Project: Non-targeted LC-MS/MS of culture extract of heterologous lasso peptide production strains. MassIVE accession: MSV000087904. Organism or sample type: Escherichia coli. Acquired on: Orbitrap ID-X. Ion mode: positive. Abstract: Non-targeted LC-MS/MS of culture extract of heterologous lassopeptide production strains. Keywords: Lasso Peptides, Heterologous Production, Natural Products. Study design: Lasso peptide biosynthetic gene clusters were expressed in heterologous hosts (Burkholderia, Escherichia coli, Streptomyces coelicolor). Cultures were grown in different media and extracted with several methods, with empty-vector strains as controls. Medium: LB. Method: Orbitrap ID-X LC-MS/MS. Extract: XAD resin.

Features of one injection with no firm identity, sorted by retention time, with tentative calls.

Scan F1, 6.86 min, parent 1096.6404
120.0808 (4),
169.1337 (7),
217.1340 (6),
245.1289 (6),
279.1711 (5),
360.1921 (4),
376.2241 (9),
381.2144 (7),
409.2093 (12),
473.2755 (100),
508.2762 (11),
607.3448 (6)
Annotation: Best ion formula, uncertain: C54H86N11O13+. Estimated probability 0.57.
Peaks:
  279.1711 = C15H23N2O3+
  245.1289 = C14H17N2O2+
  217.1340 = C13H17N2O+
  169.1337 = C9H17N2O+
  120.0808 = C8H10N+

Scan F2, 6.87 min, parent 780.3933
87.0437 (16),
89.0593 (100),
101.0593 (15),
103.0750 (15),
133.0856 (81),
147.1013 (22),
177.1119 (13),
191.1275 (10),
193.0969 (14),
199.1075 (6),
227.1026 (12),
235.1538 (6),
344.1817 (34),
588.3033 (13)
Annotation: Fragments with one fitting formula: 89.0593 C4H9O2+, 87.0437 C4H7O2+. Possible markers: 89.0593 (polyethylene glycol unit).

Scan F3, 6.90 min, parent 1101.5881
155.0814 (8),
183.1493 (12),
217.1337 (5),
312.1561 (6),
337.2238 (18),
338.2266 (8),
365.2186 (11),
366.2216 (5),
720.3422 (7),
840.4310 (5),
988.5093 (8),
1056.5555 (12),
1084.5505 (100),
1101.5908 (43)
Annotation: Best ion formula, uncertain: C53H77N14O12+.

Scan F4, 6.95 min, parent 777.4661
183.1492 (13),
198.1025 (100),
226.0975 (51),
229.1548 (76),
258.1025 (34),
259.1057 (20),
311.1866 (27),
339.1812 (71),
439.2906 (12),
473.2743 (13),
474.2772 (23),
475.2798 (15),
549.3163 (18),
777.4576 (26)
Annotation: No annotation.

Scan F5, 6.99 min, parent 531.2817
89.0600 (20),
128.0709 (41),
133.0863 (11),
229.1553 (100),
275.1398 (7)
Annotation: Fragments with one fitting formula: 133.0863 C6H13O3+, 128.0709 C6H10NO2+, 89.0600 C4H9O2+. Possible markers: 89.0600 (polyethylene glycol unit). Ranked ion formulas (unconfirmed): C27H39N4O7+ (100% of fragment height).

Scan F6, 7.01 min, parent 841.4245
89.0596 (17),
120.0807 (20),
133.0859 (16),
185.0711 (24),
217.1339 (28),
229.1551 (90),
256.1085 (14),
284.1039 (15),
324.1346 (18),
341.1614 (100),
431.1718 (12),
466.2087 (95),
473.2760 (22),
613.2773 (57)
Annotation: Best ion formula, uncertain: C44H57N8O9+. Estimated probability 0.53.
Peaks:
  341.1614 = C18H21N4O3+
  324.1346 = C18H18N3O3+
  284.1039 = C15H14N3O3+
  256.1085 = C14H14N3O2+
  229.1551 = C11H21N2O3+
  217.1339 = C13H17N2O+
  185.0711 = C11H9N2O+
  120.0807 = C8H10N+

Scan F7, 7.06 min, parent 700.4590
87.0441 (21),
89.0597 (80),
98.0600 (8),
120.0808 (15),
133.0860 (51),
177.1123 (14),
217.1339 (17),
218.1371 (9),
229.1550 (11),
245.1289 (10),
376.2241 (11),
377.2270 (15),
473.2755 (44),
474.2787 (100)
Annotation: Fragments with one fitting formula: 133.0860 C6H13O3+, 120.0808 C8H10N+, 98.0600 C5H8NO+, 89.0597 C4H9O2+, 87.0441 C4H7O2+. Possible markers: 133.0860 (polyethylene glycol unit), 89.0597 (polyethylene glycol unit).

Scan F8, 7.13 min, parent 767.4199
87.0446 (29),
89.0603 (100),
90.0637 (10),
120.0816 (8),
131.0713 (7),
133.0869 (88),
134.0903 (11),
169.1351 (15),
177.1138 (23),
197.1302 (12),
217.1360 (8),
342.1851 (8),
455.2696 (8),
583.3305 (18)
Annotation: Fragments with one fitting formula: 89.0603 C4H9O2+, 87.0446 C4H7O2+. Possible markers: 89.0603 (polyethylene glycol unit).
